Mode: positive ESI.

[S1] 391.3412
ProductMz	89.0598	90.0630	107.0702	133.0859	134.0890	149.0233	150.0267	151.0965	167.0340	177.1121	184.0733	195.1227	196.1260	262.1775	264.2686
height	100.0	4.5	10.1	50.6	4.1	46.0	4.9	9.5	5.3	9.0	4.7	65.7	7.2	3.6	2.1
assignment	-	-	C4H11O3+	-	-	-	-	C6H15O4+	-	-	-	C8H19O5+	-	-	-
-> Likely 2-[2-[2-(2-tetradecoxyethoxy)ethoxy]ethoxy]ethanol, CCCCCCCCCCCCCCOCCOCCOCCOCCO or a close isomer (C22H46O5, [M+H]+). It comes off at 439 s.
Chance of each structure for C22H46O5 [M+H]+: 2-[2-[2-(2-tetradecoxyethoxy)ethoxy]ethoxy]ethanol, CCCCCCCCCCCCCCOCCOCCOCCOCCO, p=0.70; other, p=0.30

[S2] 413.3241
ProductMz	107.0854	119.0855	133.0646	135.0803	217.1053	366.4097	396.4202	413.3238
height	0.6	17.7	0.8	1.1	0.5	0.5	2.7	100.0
assignment	-	C9H11+	-	C9H11O+	-	-	-	C22H46NaO5+ (precursor)
-> Tentatively 2-[2-[2-(2-tetradecoxyethoxy)ethoxy]ethoxy]ethanol, CCCCCCCCCCCCCCOCCOCCOCCOCCO or a related isomer (C22H46O5, [M+Na]+). Another ion of the same compound would help confirm this. It comes off at 439 s.

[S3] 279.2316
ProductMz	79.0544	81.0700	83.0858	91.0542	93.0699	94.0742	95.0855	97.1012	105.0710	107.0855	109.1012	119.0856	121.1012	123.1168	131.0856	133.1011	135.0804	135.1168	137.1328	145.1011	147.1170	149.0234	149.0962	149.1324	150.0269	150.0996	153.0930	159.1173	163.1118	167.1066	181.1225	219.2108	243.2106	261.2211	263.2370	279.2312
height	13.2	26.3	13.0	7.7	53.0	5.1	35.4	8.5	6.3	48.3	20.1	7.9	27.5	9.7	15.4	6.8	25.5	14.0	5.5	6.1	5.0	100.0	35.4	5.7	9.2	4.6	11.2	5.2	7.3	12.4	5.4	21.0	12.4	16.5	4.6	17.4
assignment	C6H7+	C6H9+	C6H11+	C7H7+	C7H9+	-	C7H11+	C7H13+	-	C8H11+	C8H13+	C9H11+	-	-	C10H11+	C10H13+	C9H11O+	-	C10H17+	C11H13+	C11H15+	-	C10H13O+	C11H17+	-	-	-	-	C11H15O+	C10H15O2+	C11H17O2+ (C7H14 lost)	C16H27+ (C2H4O2 lost)	C18H27+ (2 H2O lost)	C18H29O+ (H2O lost)	-	C18H31O2+ (precursor)
-> Ion formula probably C18H31O2+. It comes off at 438 s.

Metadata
Organisms in the study include: Homo sapiens, Propionibacterium acnes
Acquired on: Q Exactive
Preparation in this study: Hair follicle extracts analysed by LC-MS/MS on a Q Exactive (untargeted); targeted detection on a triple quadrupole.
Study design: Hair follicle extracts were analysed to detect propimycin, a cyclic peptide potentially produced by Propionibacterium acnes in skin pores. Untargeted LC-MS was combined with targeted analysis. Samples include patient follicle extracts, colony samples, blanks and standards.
Material: hair follicle extract
Study: hair follicles propimycin detection
Keywords: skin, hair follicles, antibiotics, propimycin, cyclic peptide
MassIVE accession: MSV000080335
